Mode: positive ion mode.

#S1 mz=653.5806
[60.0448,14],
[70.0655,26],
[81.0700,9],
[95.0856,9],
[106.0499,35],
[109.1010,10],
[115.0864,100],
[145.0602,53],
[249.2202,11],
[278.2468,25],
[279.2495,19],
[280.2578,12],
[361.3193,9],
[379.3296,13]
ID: C39H77N2O5+; most likely C39H76N2O5 as [M+H]+. No structure assigned. Likely class: Carboxylic acids and derivatives. RT 1294 s.
Peak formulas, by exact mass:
278.2468 = C18H32NO+
249.2202 = C17H29O+
145.0602 = C5H9N2O3+
115.0864 = C5H11N2O+
109.1010 = C8H13+
106.0499 = C3H8NO3+
95.0856 = C7H11+
81.0700 = C6H9+
70.0655 = C4H8N+
60.0448 = C2H6NO+
Structure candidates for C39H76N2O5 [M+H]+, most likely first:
0.09 CCCCCCCCCCCCCCCC(=O)OC(CCCCCCCCC)CCCCCCCC(=O)NC(CCCN)C(=O)O
0.05 CCCCCCCCCCCCCCCC(=O)OC(CCCCCCCCCCCCCCC)CC(=O)NC(CCCN)C(=O)O
0.86 other

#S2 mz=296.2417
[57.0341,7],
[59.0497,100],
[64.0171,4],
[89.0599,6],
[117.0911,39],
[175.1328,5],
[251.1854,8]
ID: C14H34NO5+; most likely C14H30O5 as [M+NH4]+. No structure assigned. RT 1295 s.
Peak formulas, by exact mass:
251.1854 = C12H27O5+ loss of C2H7N
117.0911 = C6H13O2+
89.0599 = C4H9O2+
59.0497 = C3H7O+
57.0341 = C3H5O+
Structure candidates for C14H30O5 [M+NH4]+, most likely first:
0.27 CCOCC(C)OCC(C)OCC(C)OCC(C)O
0.08 2-[2-[2-(2-ethoxypropoxy)propoxy]propoxy]propan-1-ol, CCOC(C)COC(C)COC(C)COC(C)CO
0.03 CCOCCCOCCCOCCCOCCCO (in silico)
0.62 other

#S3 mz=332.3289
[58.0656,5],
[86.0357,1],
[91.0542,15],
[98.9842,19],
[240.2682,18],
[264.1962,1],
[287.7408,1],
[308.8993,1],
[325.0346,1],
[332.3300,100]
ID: [M]+ of C23H42N: Benzyl-dimethyl-tetradecylammonium, CCCCCCCCCCCCCC[N+](C)(C)Cc1ccccc1, or an isomer much like it. Likely class: Benzene and substituted derivatives. RT 1297 s.
Peak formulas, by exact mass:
332.3300 = C23H42N+ (precursor)
240.2682 = C16H34N+ loss of C7H8
91.0542 = C7H7+
58.0656 = C3H8N+
Structure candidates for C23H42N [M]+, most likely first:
0.97 Benzyl-dimethyl-tetradecylammonium, CCCCCCCCCCCCCC[N+](C)(C)Cc1ccccc1
0.03 other

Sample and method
Species: Cellulophaga lytica
Mass spectrometer: Q Exactive Plus
Preparation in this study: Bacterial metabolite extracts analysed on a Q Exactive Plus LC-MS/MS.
Setting: Wadden Sea isolate
Material: bacterial metabolite extract
Title: microbeMASST submission MPI Bremen
Accession: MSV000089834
